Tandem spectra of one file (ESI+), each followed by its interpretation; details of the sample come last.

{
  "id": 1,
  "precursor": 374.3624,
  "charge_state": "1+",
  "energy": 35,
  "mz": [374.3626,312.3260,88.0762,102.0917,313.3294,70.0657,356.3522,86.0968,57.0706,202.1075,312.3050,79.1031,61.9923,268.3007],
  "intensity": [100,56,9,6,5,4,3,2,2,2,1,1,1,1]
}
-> [M+H]+ of C22H47NO3; a weak lead is 2-[hexadecyl-[2-(2-hydroxyethoxy)ethyl]amino]ethanol, CCCCCCCCCCCCCCCCN(CCO)CCOCCO or something close to it. Confidence 0.60. Retention 219 s.
Peak formulas, by exact mass: 374.3626 precursor; 356.3522 C22H46NO2+ loss of H2O; 312.3260 C20H42NO+ loss of C2H6O2; 102.0917 C5H12NO+; 88.0762 C4H10NO+; 86.0968 C5H12N+; 70.0657 C4H8N+
Structure candidates for C22H47NO3 [M+H]+, most likely first: 2-[hexadecyl-[2-(2-hydroxyethoxy)ethyl]amino]ethanol, CCCCCCCCCCCCCCCCN(CCO)CCOCCO 60%; not listed 40%

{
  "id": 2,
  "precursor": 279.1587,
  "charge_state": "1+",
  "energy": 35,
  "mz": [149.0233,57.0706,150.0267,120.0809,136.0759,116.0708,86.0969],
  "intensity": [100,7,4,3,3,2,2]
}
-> C16H23O4+; most likely C16H22O4 as [M+H]+. No structure assigned. Confidence 0.98. Retention 220 s.
Peak formulas, by exact mass: 149.0233 C8H5O3+; 57.0706 C4H9+
Structure candidates for C16H22O4 [M+H]+, most likely first: Dibutyl phthalate, CCCCOC(=O)c1ccccc1C(=O)OCCCC 30%; Diisobutyl phthalate, CC(C)COC(=O)c1ccccc1C(=O)OCC(C)C 9%; not listed 61%

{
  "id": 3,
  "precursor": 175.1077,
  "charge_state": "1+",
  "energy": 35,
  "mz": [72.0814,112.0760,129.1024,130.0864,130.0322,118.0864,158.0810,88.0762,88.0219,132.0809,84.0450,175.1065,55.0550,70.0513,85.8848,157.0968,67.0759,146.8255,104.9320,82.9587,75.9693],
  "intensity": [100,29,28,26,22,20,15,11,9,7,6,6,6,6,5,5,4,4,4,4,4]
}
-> [M+H]+ of C7H14N2O3; a weak lead is Gly-Val, CC(C)C(NC(=O)CN)C(=O)O or something close to it. Confidence 0.52. Retention 220 s.
Peak formulas, by exact mass: 175.1065 precursor; 158.0810 C7H12NO3+ loss of NH3; 157.0968 C7H13N2O2+ loss of H2O; 130.0864 C6H12NO2+ loss of CH3NO; 129.1024 C6H13N2O+ loss of CH2O2; 118.0864 C5H12NO2+ loss of C2H3NO; 112.0760 C6H10NO+ loss of CH5NO2; 88.0762 C4H10NO+ loss of C3H5NO2; 84.0450 C4H6NO+ loss of C3H9NO2; 72.0814 C4H10N+; 55.0550 C4H7+
Structure candidates for C7H14N2O3 [M+H]+, most likely first: Gly-Val, CC(C)C(NC(=O)CN)C(=O)O 52%; Glycylnorvaline, CCCC(NC(=O)CN)C(=O)O 4%; not listed 44%

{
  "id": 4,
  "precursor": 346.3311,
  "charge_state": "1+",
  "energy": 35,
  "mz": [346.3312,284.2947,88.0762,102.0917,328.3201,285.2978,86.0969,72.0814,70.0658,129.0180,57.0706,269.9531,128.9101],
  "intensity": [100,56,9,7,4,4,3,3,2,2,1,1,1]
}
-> [M+H]+ of C20H43NO3; a weak lead is 2-[2-(2-hydroxyethoxy)ethyl-tetradecylamino]ethanol, CCCCCCCCCCCCCCN(CCO)CCOCCO or something close to it. Confidence 0.52. Retention 220 s.
Peak formulas, by exact mass: 346.3312 precursor; 284.2947 C18H38NO+ loss of C2H6O2; 102.0917 C5H12NO+; 88.0762 C4H10NO+; 86.0969 C5H12N+; 72.0814 C4H10N+
Structure candidates for C20H43NO3 [M+H]+, most likely first: 2-[2-(2-hydroxyethoxy)ethyl-tetradecylamino]ethanol, CCCCCCCCCCCCCCN(CCO)CCOCCO 52%; not listed 48%

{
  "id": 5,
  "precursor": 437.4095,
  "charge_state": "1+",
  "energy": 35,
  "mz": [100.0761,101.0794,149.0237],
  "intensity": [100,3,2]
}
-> Tentative composition C27H53N2O2+. Confidence 0.67. Retention 220 s.
Peak formulas, by exact mass: 100.0761 C5H10NO+

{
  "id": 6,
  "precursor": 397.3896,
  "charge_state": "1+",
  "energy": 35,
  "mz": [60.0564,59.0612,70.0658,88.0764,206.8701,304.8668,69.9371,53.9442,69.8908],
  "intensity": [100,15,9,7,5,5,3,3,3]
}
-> Small ions: 88.0764 C4H10NO+, 70.0658 C4H8N+. Retention 220 s.

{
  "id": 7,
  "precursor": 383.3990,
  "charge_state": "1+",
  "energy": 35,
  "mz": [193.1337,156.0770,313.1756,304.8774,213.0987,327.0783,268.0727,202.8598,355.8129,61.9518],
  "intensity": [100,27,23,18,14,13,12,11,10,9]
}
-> Tentative composition C24H51N2O+. Another ion of the same compound would help confirm this. Some main peaks are unassigned, so the spectrum may be mixed. Retention 221 s.

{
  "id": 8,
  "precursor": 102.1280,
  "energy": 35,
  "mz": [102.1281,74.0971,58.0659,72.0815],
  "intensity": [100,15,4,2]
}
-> Tentatively Triethylamine, CCN(CC)CC (C6H15N, [M+H]+). Class: Organonitrogen compounds. Confidence 0.55. Retention 221 s.
Peak formulas, by exact mass: 102.1281 precursor; 74.0971 C4H12N+ loss of C2H4; 72.0815 C4H10N+ loss of C2H6; 58.0659 C3H8N+ loss of C3H8
Structure candidates for C6H15N [M+H]+, most likely first: Triethylamine, CCN(CC)CC 55%; not listed 45%

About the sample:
Source: Bacteroides fragilis
Mass spectrometer: Thermo Q-Exactive HF
Sample: material: microbial cells; time: 24 h; treatment: 13C-labelled inulin tracer; strain: ATCC 25285; method: HILIC-HRMS
Dataset: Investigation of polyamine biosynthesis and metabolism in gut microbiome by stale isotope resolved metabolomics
